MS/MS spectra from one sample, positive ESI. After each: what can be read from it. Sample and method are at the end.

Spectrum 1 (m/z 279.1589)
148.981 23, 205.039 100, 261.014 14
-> Tentative composition C16H23O4+. This scan alone may not settle the call. Much of the strong signal is not assigned to this ion. Retention 8 s.

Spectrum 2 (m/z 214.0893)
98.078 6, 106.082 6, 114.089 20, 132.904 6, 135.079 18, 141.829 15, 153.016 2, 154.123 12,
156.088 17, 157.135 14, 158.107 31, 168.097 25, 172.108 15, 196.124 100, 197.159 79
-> Tentative composition C10H16NO2S+. This scan alone may not settle the call. Much of the strong signal is not assigned to this ion. Retention 9 s.

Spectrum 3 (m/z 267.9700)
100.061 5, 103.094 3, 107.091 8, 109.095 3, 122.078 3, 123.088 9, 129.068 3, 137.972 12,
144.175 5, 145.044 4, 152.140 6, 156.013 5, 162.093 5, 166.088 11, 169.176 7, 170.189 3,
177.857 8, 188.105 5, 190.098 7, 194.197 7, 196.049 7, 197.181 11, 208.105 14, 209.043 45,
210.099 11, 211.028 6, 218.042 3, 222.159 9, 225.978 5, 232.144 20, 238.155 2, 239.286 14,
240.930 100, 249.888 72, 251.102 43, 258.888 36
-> Likely inorganic or metal-containing ion. This scan alone may not settle the call. Retention 31 s.

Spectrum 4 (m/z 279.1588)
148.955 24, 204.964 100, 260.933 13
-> Composition C16H23O4+; not identified further. This scan alone may not settle the call. Much of the strong signal is not assigned to this ion. Retention 49 s.

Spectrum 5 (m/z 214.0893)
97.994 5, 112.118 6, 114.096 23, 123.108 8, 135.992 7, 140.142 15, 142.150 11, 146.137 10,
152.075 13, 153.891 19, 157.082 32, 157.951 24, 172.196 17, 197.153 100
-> Tentative composition C10H16NO2S+. This scan alone may not settle the call. Much of the strong signal is not assigned to this ion. Retention 52 s.

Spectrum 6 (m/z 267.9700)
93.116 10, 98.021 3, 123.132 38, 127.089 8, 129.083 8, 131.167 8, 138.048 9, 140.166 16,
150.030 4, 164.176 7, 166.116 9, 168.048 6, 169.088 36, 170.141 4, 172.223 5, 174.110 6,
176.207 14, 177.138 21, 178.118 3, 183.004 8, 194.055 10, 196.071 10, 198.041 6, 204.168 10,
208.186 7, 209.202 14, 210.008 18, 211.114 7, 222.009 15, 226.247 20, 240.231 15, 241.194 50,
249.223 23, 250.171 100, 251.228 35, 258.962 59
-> Likely inorganic or metal-containing ion. This scan alone may not settle the call. Retention 64 s.

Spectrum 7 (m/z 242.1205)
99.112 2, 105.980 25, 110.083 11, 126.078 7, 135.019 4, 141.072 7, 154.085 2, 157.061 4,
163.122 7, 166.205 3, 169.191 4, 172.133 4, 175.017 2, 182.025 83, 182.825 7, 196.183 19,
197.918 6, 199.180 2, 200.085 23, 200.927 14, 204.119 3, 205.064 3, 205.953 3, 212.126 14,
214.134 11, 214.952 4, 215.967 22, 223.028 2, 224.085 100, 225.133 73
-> Tentative composition C12H20NO2S+. This scan alone may not settle the call. Much of the strong signal is not assigned to this ion. Retention 67 s.

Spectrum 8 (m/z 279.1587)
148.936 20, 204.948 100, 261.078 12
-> Composition C16H23O4+; not identified further. This scan alone may not settle the call. Much of the strong signal is not assigned to this ion. Retention 71 s.

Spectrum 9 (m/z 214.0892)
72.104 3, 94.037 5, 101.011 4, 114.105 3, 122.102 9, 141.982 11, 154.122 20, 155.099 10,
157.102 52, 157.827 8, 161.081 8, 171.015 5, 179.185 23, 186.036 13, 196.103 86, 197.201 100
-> Tentative composition C10H16NO2S+. This scan alone may not settle the call. Much of the strong signal is not assigned to this ion. Retention 75 s.

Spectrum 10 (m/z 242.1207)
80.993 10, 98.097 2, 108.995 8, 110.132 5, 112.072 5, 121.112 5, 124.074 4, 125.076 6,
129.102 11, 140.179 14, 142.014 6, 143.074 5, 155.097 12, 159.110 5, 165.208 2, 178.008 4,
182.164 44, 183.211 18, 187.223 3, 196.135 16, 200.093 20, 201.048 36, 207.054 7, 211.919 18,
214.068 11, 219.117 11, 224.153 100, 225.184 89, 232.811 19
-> Tentative composition C12H20NO2S+. This scan alone may not settle the call. Much of the strong signal is not assigned to this ion. Retention 90 s.

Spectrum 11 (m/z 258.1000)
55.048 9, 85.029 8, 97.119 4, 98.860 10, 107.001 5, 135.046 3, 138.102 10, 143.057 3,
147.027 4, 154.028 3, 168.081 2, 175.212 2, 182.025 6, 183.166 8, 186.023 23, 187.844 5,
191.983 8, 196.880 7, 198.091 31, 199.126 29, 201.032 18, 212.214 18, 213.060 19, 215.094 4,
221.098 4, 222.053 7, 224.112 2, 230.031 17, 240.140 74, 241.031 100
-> By mass alone: 138.102 C7H12N3+, 85.029 C4H5O2+. No formula scored well. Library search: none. Retention 102 s.

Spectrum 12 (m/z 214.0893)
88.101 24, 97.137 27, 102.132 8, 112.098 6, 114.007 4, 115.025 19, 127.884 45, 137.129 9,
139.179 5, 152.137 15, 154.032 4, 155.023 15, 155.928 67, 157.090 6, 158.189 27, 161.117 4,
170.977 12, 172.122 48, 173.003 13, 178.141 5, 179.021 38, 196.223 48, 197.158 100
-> Tentative composition C10H16NO2S+. This scan alone may not settle the call. Much of the strong signal is not assigned to this ion. Retention 107 s.

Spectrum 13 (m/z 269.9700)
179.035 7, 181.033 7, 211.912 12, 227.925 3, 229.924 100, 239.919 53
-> Likely inorganic or metal-containing ion. Retention 107 s.

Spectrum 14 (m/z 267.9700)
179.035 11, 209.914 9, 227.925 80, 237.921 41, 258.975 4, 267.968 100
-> Likely inorganic or metal-containing ion. Retention 129 s.

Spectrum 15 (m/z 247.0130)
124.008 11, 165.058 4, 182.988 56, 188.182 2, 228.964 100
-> Composition C5H13O7P2+; not identified further. This scan alone may not settle the call. Much of the strong signal is not assigned to this ion. Retention 137 s.

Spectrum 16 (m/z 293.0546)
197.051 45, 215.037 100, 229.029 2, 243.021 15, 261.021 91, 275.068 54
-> Likely inorganic or metal-containing ion. This scan alone may not settle the call. Retention 139 s.

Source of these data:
MS platform: LTQ Velos ETD
Method: LC-MS/MS lipidomics positive mode
Run type: pooled QC
Dataset: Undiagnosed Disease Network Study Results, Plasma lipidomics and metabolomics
